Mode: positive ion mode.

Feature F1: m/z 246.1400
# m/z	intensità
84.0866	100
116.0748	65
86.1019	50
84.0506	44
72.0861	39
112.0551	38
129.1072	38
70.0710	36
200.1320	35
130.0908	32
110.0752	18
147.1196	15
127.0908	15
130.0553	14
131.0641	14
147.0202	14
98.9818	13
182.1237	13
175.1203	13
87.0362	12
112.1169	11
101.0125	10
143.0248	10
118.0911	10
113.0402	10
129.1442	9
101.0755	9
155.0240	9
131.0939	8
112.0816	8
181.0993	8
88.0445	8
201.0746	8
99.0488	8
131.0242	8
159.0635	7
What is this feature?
Neutral losses: CH2O2 + H2O to 182.1237, C6H10O5 to 84.0866. Elutes at 0.6 min.

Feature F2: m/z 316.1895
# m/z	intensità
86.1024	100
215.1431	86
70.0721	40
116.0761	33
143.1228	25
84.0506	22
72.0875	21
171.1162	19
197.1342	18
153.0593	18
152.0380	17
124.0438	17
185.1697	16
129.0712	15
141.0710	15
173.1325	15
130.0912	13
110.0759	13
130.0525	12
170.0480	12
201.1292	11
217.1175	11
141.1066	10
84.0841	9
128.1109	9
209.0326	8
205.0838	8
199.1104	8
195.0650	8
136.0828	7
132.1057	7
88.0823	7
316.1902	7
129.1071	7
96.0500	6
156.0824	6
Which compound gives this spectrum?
No annotation. Elutes at 1.3 min.

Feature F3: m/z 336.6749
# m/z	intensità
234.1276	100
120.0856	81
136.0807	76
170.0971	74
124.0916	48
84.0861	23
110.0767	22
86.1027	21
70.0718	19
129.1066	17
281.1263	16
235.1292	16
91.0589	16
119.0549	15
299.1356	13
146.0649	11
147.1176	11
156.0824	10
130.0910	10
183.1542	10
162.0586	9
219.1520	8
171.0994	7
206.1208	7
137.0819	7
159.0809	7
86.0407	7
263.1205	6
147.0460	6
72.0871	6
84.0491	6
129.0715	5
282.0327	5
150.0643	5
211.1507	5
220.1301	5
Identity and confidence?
Not annotated. Elutes at 2.8 min.

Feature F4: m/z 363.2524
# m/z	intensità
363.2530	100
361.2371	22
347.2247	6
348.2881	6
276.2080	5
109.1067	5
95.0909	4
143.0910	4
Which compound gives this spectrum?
Tentative formulas, best first: C22H35O4+ (52% of fragment height). Elutes at 5.9 min.

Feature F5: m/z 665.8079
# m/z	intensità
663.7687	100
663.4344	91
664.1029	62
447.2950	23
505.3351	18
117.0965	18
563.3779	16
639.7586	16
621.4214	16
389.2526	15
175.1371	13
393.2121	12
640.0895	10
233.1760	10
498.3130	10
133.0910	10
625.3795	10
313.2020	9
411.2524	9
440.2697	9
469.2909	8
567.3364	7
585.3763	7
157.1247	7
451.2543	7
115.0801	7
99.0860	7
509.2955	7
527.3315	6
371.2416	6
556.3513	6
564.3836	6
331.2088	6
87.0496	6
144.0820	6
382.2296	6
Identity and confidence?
Unknown. Elutes at 9.4 min.

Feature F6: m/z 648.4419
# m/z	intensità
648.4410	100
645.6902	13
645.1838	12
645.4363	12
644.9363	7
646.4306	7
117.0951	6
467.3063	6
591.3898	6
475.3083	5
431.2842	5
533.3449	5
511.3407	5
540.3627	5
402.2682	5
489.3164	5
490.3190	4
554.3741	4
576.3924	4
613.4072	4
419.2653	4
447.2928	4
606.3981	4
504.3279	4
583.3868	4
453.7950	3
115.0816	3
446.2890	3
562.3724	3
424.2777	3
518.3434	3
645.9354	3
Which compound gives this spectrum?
Neutral losses: H2O + NH3 to 613.4072, C3H6 to 606.3981. Elutes at 12.1 min.

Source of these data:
Source: Mus musculus
Mass spectrometer: impact
Study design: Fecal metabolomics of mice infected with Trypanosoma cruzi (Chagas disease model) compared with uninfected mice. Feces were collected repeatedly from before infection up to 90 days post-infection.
Infection phase: post
Treatment: uninfected control
Extract: 50% methanol
Material: feces
Health: healthy
Method: LC-MS C18 positive ESI, maXis Impact
Time: day 17 post-infection
Latitude and longitude as deposited: 32.84 N, 117.26 W
Keywords: Chagas, fecal, Trypanosoma cruzi
